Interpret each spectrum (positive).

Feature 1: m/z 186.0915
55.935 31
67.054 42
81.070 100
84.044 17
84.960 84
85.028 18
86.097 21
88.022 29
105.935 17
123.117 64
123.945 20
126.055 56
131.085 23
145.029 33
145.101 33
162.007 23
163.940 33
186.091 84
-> Best ion formula, uncertain: C12H12NO+. This spectrum alone may not be enough to confirm it. Much of the strong signal is not assigned to this ion. Eluted at 2.4 min.

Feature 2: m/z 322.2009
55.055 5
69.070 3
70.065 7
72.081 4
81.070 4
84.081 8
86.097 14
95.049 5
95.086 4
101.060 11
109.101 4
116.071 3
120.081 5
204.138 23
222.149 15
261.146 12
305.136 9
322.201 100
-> Best ion formula, uncertain: C18H28NO4+. (p = 0.78). Eluted at 2.4 min.
Peak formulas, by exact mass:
- 322.201 precursor
- 222.149 C13H20NO2+ loss of C5H8O2
- 204.138 C13H18NO+ loss of C5H10O3
- 120.081 C8H10N+
- 116.071 C5H10NO2+
- 109.101 C8H13+
- 101.060 C5H9O2+
- 95.086 C7H11+
- 95.049 C6H7O+
- 86.097 C5H12N+
- 84.081 C5H10N+
- 81.070 C6H9+
- 72.081 C4H10N+
- 70.065 C4H8N+
- 69.070 C5H9+
- 55.055 C4H7+

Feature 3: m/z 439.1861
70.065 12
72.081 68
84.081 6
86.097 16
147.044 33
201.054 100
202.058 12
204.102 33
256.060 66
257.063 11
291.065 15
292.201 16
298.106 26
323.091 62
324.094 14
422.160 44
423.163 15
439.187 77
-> Likely formula C24H26N2O6 ([M+H]+, ion C24H27N2O6+). (p = 0.85). Eluted at 2.5 min.
Peak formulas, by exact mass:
- 439.187 precursor
- 422.160 C24H24NO6+ loss of NH3
- 323.091 C19H15O5+ loss of C5H12N2O
- 298.106 C17H16NO4+ loss of C7H11NO2
- 291.065 C18H11O4+ loss of C6H16N2O2
- 256.060 C14H10NO4+ loss of C10H17NO2
- 204.102 C12H14NO2+
- 201.054 C12H9O3+
- 147.044 C9H7O2+
- 86.097 C5H12N+
- 84.081 C5H10N+
- 72.081 C4H10N+
- 70.065 C4H8N+

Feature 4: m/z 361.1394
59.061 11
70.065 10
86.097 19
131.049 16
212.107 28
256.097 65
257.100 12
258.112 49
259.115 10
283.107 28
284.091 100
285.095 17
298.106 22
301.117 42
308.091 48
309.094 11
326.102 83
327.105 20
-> Best ion formula, uncertain: C18H21N2O6+. This spectrum alone may not be enough to confirm it. (p = 0.72). Eluted at 2.5 min.
Peak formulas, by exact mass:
- 326.102 C18H16NO5+ loss of H2O + NH3
- 308.091 C18H14NO4+ loss of 2 H2O + NH3
- 301.117 C16H17N2O4+ loss of C2H4O2
- 298.106 C17H16NO4+ loss of CH5NO2
- 284.091 C16H14NO4+ loss of C2H7NO2
- 283.107 C16H15N2O3+ loss of C2H6O3
- 258.112 C15H16NO3+ loss of C3H5NO3
- 256.097 C15H14NO3+ loss of C3H7NO3
- 212.107 C14H14NO+ loss of C4H7NO5
- 131.049 C9H7O+
- 86.097 C5H12N+
- 70.065 C4H8N+
- 59.061 C2H7N2+

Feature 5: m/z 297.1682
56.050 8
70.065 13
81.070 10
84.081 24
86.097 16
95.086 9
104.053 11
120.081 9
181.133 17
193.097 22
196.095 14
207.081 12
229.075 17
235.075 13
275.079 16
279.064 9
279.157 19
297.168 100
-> Fragments with one fitting formula: 120.081 C8H10N+, 95.086 C7H11+, 86.097 C5H12N+, 84.081 C5H10N+, 81.070 C6H9+, 70.065 C4H8N+, 56.050 C3H6N+. Possible markers: 120.081 (phenylalanine immonium), 86.097 (leucine or isoleucine immonium), 84.081 (lysine or pipecolate immonium). No formula scored well. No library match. Eluted at 2.5 min.

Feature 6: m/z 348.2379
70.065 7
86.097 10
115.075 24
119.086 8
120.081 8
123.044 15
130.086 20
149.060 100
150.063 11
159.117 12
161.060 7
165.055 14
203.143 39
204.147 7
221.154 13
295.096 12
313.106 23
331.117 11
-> Fragments with one fitting formula: 120.081 C8H10N+, 119.086 C9H11+, 86.097 C5H12N+, 70.065 C4H8N+. Formula candidates: C17H34NO6+ (score 0.32, explains 74%). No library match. Eluted at 2.5 min.

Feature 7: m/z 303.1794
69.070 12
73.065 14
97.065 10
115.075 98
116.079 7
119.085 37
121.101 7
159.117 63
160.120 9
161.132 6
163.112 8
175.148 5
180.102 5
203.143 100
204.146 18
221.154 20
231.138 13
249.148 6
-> Likely formula C15H26O6 ([M+H]+, ion C15H27O6+). (p = 0.75). Eluted at 2.5 min.
Peak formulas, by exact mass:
- 249.148 C15H21O3+ loss of 3 H2O
- 231.138 C15H19O2+ loss of H8O4
- 221.154 C14H21O2+ loss of CH6O4
- 203.143 C14H19O+ loss of CH8O5
- 175.148 C13H19+ loss of C2H8O6
- 163.112 C11H15O+ loss of C4H12O5
- 161.132 C12H17+ loss of C3H10O6
- 159.117 C12H15+ loss of C3H12O6
- 119.085 C9H11+ loss of C6H16O6
- 115.075 C6H11O2+ loss of C9H16O4
- 97.065 C6H9O+
- 73.065 C4H9O+
- 69.070 C5H9+

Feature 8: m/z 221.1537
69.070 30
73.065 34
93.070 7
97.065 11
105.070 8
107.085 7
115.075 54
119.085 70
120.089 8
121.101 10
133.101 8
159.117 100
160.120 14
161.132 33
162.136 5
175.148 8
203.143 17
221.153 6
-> Likely formula C14H20O2 ([M+H]+, ion C14H21O2+). (p = 0.90). Eluted at 2.5 min.
Peak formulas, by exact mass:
- 221.153 precursor
- 203.143 C14H19O+ loss of H2O
- 175.148 C13H19+ loss of CH2O2
- 161.132 C12H17+ loss of C2H4O2
- 159.117 C12H15+ loss of C2H6O2
- 119.085 C9H11+ loss of C5H10O2
- 115.075 C6H11O2+ loss of C8H10
- 107.085 C8H11+ loss of C6H10O2
- 105.070 C8H9+ loss of C6H12O2
- 97.065 C6H9O+ loss of C8H12O
- 93.070 C7H9+ loss of C7H12O2
- 73.065 C4H9O+ loss of C10H12O
- 69.070 C5H9+ loss of C9H12O2

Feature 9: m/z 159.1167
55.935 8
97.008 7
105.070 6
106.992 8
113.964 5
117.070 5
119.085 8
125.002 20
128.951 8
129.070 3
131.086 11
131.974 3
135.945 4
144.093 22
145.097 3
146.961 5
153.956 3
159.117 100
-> Best ion formula, uncertain: C12H15+. Eluted at 2.5 min.

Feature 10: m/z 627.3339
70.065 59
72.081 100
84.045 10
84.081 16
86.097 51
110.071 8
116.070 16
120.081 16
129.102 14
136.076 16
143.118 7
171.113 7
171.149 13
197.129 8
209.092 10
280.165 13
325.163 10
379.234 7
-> Best ion formula, uncertain: C28H47N6O10+. This ion alone may not settle the call. (p = 0.82). Eluted at 2.5 min.
Peak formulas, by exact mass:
- 280.165 C14H22N3O3+
- 209.092 C10H13N2O3+
- 197.129 C10H17N2O2+
- 171.149 C9H19N2O+
- 171.113 C8H15N2O2+
- 143.118 C7H15N2O+
- 136.076 C8H10NO+
- 129.102 C6H13N2O+
- 120.081 C8H10N+
- 116.070 C5H10NO2+
- 110.071 C5H8N3+
- 86.097 C5H12N+
- 84.081 C5H10N+
- 84.045 C4H6NO+
- 72.081 C4H10N+
- 70.065 C4H8N+

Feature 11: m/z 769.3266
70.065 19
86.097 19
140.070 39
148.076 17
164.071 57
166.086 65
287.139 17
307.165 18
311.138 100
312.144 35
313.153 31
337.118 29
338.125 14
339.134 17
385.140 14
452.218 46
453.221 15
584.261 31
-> Fragments with one fitting formula: 86.097 C5H12N+, 70.065 C4H8N+. Possible markers: 86.097 (leucine or isoleucine immonium), 70.065 (proline immonium). No formula scored well. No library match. Eluted at 2.5 min.

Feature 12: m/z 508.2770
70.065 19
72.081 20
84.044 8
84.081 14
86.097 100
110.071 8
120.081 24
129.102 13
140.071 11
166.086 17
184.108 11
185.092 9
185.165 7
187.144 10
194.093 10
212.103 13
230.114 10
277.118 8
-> Likely formula C24H37N5O7 ([M+H]+, ion C24H38N5O7+). Class: Polypeptides. This scan alone may not settle the call. (p = 0.89). Eluted at 2.5 min.
Structure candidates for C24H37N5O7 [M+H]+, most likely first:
- CC(C)CC(NC(=O)C(NC(=O)C(N)CCC(N)=O)C(C)O)C(=O)NC(Cc1ccccc1)C(=O)O (in silico): 0.15
- none of these: 0.85
Peak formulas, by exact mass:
- 277.118 C14H17N2O4+
- 230.114 C9H16N3O4+
- 212.103 C9H14N3O3+
- 194.093 C9H12N3O2+
- 187.144 C9H19N2O2+
- 185.165 C10H21N2O+
- 185.092 C8H13N2O3+
- 184.108 C8H14N3O2+
- 166.086 C9H12NO2+
- 140.071 C7H10NO2+
- 129.102 C6H13N2O+
- 120.081 C8H10N+
- 110.071 C5H8N3+
- 86.097 C5H12N+
- 84.081 C5H10N+
- 84.044 C4H6NO+
- 72.081 C4H10N+
- 70.065 C4H8N+

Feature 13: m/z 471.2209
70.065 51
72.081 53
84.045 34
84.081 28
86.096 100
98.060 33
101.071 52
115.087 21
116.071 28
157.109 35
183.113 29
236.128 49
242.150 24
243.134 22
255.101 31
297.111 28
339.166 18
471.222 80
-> Fragments with one fitting formula: 116.071 C5H10NO2+, 115.087 C5H11N2O+, 101.071 C4H9N2O+, 86.096 C5H12N+, 84.081 C5H10N+, 84.045 C4H6NO+, 72.081 C4H10N+, 70.065 C4H8N+. Possible markers: 86.096 (leucine or isoleucine immonium), 84.081 (lysine or pipecolate immonium), 84.045 (glutamate or glutamine fragment). No formula scored well. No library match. Eluted at 2.5 min.

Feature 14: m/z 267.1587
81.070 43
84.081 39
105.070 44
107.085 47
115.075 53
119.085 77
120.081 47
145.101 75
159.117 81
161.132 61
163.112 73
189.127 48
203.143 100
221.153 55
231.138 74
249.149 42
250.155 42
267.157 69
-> Neutral losses: H2O to 249.149, 2 H2O to 231.138, CH2O2 to 221.153, CH2O2 + H2O to 203.143. Fragments with one fitting formula: 163.112 C11H15O+, 161.132 C12H17+, 159.117 C12H15+, 145.101 C11H13+, 120.081 C8H10N+, 119.085 C9H11+, 107.085 C8H11+, 105.070 C8H9+, 84.081 C5H10N+, 81.070 C6H9+. Possible markers: 120.081 (phenylalanine immonium), 84.081 (lysine or pipecolate immonium). No formula scored well. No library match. Eluted at 2.5 min.

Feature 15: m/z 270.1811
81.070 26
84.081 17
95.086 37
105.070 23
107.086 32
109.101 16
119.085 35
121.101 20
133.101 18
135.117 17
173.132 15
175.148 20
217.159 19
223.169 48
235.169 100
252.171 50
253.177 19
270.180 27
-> Likely formula C13H23N3O3 ([M+H]+, ion C13H24N3O3+). This scan alone may not settle the call. (p = 0.76). Eluted at 2.5 min.
Peak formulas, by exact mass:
- 270.180 precursor
- 253.177 C13H23N3O2+•
- 252.171 C13H22N3O2+ loss of H2O
- 235.169 C13H21N3O+•
- 135.117 C10H15+ loss of C3H9N3O3
- 119.085 C9H11+ loss of C4H13N3O3
- 109.101 C8H13+ loss of C5H11N3O3
- 107.086 C8H11+ loss of C5H13N3O3
- 105.070 C8H9+ loss of C5H15N3O3
- 95.086 C7H11+ loss of C6H13N3O3
- 84.081 C5H10N+ loss of C8H14N2O3
- 81.070 C6H9+ loss of C7H15N3O3

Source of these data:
Organism: Mus musculus
MS platform: Q Exactive
Preparation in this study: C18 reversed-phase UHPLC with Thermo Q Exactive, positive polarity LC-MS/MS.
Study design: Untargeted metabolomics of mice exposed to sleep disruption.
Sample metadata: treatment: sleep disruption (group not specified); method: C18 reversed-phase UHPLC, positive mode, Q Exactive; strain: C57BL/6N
Data set: ONR MouseStudy
